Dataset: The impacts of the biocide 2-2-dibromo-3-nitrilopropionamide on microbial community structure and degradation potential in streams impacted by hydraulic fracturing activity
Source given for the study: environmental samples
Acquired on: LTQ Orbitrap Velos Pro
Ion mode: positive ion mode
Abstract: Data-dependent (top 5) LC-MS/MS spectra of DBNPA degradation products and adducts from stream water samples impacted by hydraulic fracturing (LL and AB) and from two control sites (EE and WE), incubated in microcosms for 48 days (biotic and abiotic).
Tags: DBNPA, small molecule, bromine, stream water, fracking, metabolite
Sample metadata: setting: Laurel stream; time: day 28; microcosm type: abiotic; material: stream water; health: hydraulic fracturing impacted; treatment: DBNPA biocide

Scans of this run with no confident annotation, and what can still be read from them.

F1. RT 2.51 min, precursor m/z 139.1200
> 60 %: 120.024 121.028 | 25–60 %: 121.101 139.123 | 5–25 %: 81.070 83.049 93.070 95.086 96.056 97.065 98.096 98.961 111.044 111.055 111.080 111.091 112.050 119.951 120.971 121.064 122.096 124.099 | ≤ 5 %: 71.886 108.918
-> Likely formula C8H14N2 ([M+H]+, ion C8H15N2+). Much of the strong signal is not assigned to this ion.

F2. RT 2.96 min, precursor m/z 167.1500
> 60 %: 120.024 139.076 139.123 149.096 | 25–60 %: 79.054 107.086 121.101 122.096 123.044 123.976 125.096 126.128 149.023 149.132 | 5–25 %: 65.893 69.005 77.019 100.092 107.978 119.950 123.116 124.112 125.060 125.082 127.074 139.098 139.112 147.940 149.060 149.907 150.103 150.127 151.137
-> No formula scored well. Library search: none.

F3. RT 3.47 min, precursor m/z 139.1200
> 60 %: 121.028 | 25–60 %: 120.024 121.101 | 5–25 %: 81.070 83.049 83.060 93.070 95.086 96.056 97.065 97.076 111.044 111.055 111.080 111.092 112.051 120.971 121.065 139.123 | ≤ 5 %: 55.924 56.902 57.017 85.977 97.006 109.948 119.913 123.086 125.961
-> Likely formula C8H14N2 ([M+H]+, ion C8H15N2+). Much of the strong signal is not assigned to this ion.
